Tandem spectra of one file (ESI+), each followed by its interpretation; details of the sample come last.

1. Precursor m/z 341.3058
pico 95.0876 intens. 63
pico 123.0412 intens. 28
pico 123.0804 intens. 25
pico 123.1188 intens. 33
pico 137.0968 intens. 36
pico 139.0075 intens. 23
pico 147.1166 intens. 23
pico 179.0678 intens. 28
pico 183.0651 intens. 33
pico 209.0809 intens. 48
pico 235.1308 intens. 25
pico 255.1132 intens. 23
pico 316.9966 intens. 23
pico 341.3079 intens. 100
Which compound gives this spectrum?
Fragments with one fitting formula: 137.0968 C9H13O+. Observed at 7.5 min.

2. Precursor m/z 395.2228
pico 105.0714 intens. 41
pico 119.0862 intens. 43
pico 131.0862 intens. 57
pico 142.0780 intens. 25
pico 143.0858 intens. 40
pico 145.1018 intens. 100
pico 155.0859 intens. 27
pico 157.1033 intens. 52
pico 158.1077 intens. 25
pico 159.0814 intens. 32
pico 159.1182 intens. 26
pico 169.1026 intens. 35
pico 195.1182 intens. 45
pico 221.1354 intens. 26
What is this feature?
Assigned ions: 145.1018 C11H13+, 131.0862 C10H11+. Tentatively Bixin, COC(=O)C=CC(C)=CC=CC(C)=CC=CC=C(C)C=CC=C(C)C=CC(=O)O (C25H30O4, [M+H]+). Confidence 0.67. Observed at 7.9 min.
Chance of each structure for C25H30O4 [M+H]+: Bixin, COC(=O)C=CC(C)=CC=CC(C)=CC=CC=C(C)C=CC=C(C)C=CC(=O)O (0.67) | other (0.33)

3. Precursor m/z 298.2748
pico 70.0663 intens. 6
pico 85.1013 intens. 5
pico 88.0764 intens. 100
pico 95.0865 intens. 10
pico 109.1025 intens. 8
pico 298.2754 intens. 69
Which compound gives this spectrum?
Main product ions: 95.0865 C7H11+, 88.0764 C4H10NO+. C18H36NO2+; most likely C18H35NO2 as [M+H]+. No structure assigned. Confidence 0.85. Observed at 8.2 min.
Chance of each structure for C18H35NO2 [M+H]+: 1-morpholin-4-yltetradecan-1-one, CCCCCCCCCCCCCC(=O)N1CCOCC1 (0.36) | other (0.64)

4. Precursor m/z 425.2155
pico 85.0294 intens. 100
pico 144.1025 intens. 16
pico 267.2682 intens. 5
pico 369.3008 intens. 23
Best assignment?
Best ion formula, uncertain: C20H34NaO8+. This spectrum alone may not be enough to confirm it. Confidence 0.62. Observed at 8.3 min.

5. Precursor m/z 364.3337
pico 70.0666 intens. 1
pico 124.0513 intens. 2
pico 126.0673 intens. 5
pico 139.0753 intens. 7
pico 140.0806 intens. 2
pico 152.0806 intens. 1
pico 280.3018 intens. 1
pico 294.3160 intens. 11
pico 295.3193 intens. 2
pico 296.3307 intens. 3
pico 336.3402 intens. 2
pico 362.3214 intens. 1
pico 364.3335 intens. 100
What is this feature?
Precursor loses CO to 336.3402. Fragments with one fitting formula: 124.0513 C5H6N3O+. Candidate ion formulas, none certain: C22H42N3O+ (score 0.17, explains 63%). Observed at 8.6 min.

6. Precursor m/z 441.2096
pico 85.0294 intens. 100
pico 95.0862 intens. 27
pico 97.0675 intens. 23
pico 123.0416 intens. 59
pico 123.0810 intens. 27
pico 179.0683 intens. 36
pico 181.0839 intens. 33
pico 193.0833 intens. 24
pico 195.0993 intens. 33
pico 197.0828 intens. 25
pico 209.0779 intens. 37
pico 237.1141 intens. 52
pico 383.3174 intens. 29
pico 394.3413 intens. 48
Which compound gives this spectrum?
Fragments with one fitting formula: 123.0810 C8H11O+, 95.0862 C7H11+, 85.0294 C4H5O2+. Observed at 8.6 min.

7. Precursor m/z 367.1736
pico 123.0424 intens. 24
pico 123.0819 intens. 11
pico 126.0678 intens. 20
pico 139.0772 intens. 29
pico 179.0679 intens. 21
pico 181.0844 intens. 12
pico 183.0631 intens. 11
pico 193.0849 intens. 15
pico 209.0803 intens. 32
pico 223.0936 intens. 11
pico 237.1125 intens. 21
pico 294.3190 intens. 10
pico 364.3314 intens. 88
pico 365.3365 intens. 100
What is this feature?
Best ion formula, uncertain: C17H28NaO7+. This spectrum alone may not be enough to confirm it. Some main peaks are unassigned, so the spectrum may be mixed. Observed at 9.0 min.

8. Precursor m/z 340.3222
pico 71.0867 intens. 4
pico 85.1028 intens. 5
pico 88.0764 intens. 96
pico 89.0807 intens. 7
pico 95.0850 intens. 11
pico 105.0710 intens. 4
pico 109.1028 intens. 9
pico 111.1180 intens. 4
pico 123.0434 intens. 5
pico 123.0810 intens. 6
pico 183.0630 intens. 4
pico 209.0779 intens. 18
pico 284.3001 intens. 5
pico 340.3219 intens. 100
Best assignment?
Best ion formula, uncertain: C21H42NO2+. A better scan would help confirm this. Confidence 0.90. Observed at 9.1 min.

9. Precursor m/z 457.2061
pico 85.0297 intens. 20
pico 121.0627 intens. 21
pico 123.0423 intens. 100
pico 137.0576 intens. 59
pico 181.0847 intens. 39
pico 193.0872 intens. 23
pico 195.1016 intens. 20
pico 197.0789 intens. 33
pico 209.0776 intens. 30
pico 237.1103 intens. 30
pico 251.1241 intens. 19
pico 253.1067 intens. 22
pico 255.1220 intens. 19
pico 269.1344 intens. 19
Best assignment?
No confident match or formula. Observed at 9.6 min.

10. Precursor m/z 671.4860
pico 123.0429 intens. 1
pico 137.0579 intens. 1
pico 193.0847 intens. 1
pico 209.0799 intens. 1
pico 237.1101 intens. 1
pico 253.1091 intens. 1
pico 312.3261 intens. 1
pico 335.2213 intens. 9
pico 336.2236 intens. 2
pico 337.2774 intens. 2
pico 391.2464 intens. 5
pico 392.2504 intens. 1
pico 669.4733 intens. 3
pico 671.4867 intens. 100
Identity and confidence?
Best ion formula, uncertain: C39H68NaO7+. A better scan would help confirm this. Confidence 0.72. Observed at 9.7 min.
Chance of each structure for C39H68O7 [M+Na]+: Uvaricin, CCCCCCCCCCC(OC(C)=O)C1CCC(C2CCC(C(O)CCCCCCCCCCCCC3=CC(C)OC3=O)O2)O1 (0.22) | other (0.78)

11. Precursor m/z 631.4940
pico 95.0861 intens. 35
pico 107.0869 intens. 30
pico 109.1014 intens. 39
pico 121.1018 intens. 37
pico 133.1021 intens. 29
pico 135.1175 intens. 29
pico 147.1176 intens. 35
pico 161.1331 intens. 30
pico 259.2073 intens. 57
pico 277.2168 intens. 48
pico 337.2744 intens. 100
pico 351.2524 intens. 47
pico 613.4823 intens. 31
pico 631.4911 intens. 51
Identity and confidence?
Fragments with one fitting formula: 161.1331 C12H17+, 147.1176 C11H15+, 135.1175 C10H15+, 133.1021 C10H13+, 121.1018 C9H13+, 109.1014 C8H13+, 95.0861 C7H11+. Observed at 9.7 min.

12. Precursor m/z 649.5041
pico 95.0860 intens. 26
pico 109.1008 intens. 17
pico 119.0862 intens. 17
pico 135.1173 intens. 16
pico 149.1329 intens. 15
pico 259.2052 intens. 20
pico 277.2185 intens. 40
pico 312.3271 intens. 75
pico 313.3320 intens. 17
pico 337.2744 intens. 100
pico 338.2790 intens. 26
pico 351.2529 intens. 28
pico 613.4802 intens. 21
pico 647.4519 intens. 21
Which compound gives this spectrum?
Best ion formula, uncertain: C39H69O7+. This ion alone may not settle the call. Observed at 9.7 min.

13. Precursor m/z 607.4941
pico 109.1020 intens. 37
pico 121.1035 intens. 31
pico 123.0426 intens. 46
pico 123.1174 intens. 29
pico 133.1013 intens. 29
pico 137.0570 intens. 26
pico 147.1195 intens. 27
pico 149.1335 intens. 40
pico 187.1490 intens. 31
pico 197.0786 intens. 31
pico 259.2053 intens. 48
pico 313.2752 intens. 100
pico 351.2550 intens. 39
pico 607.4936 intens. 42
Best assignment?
Best ion formula, uncertain: C37H67O6+. Observed at 10.0 min.

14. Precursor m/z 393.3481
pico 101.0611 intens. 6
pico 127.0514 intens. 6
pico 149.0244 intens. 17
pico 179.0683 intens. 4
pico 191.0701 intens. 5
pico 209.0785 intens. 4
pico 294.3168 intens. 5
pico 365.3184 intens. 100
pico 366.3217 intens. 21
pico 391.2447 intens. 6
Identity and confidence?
Precursor loses C2H4 to 365.3184. Fragments with one fitting formula: 127.0514 C5H7N2O2+. Candidate ion formulas, none certain: C24H45N2O2+ (score 0.13, explains 28%). Observed at 10.0 min.

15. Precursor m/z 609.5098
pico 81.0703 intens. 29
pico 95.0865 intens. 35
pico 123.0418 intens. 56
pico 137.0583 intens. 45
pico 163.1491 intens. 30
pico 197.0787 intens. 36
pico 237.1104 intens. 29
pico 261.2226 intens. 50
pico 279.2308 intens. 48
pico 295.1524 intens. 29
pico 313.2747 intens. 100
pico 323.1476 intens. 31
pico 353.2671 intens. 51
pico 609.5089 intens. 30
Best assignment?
Best ion formula, uncertain: C37H69O6+. Observed at 10.2 min.

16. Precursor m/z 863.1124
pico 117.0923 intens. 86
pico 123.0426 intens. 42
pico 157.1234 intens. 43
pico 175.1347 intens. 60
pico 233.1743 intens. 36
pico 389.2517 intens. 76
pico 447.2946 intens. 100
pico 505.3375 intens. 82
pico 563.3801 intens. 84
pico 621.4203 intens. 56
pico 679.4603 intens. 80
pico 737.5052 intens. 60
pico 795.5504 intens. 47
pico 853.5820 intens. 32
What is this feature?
Fragments with one fitting formula: 157.1234 C9H17O2+. Observed at 10.5 min.

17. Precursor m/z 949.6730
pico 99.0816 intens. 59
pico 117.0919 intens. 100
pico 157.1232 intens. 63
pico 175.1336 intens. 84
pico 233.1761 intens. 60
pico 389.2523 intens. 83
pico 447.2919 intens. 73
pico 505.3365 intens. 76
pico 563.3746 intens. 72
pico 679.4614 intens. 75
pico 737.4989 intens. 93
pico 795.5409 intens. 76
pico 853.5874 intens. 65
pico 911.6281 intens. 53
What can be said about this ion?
Fragments with one fitting formula: 157.1232 C9H17O2+, 117.0919 C6H13O2+. Observed at 11.0 min.

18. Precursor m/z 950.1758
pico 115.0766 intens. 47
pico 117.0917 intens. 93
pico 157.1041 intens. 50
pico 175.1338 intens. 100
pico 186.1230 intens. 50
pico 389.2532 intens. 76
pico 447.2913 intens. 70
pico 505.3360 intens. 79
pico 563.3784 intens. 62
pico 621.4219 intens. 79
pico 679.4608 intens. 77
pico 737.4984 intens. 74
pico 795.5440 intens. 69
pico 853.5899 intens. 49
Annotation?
Fragments with one fitting formula: 117.0917 C6H13O2+. Observed at 11.0 min.

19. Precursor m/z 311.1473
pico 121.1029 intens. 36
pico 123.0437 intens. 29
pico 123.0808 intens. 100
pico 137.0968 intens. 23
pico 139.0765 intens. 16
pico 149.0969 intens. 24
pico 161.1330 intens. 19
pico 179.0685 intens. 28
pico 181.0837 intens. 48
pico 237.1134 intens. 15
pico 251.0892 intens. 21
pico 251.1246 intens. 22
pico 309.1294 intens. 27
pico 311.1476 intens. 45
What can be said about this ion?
Best ion formula, uncertain: C14H24NaO6+. This spectrum alone may not be enough to confirm it. Confidence 0.75. Observed at 11.6 min.

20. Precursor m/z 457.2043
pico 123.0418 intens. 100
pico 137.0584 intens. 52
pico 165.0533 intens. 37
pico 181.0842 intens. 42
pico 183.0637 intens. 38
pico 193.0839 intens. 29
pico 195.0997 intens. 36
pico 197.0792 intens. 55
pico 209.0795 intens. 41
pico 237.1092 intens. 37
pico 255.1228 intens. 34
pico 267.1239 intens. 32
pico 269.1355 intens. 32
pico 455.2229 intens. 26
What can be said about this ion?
Assigned ions: 209.0795 C9H14NaO4+, 197.0792 C8H14NaO4+, 183.0637 C7H12NaO4+, 181.0842 C8H14NaO3+, 165.0533 C7H10NaO3+, 137.0584 C6H10NaO2+. C20H34NaO10+; most likely C20H34O10 as [M+Na]+. No structure assigned. Confidence 0.83. Observed at 13.0 min.

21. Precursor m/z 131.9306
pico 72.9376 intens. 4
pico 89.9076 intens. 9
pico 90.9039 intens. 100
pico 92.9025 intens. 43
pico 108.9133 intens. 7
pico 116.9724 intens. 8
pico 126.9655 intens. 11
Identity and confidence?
Reads as inorganic or metal-containing ion. Confidence 0.80. Observed at 13.2 min.

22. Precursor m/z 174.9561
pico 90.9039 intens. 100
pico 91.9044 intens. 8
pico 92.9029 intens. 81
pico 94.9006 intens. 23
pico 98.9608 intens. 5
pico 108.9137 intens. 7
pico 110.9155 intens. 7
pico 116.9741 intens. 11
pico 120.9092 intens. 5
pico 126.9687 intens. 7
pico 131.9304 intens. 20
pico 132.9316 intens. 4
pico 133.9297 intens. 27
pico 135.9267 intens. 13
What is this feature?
Reads as inorganic or metal-containing ion. Confidence 0.80. Observed at 13.2 min.

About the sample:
Source given for the study: food metagenome
Acquired on: maXis
Sample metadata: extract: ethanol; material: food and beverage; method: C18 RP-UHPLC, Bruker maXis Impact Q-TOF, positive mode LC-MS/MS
Dataset: Global Foodomics dataset 3500
Tags: food
